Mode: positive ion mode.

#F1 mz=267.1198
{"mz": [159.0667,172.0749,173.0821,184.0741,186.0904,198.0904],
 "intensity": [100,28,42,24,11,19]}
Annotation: No confident formula. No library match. RT = 9.5 min

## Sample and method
Organism or sample type: Burkholderia
Mass spectrometer: impact
Run details: time: 24 h; medium: LB; strain: Burkholderia ambifaria H14274; extract: ethyl acetate
Study: Burkholderia trimethoprim LB
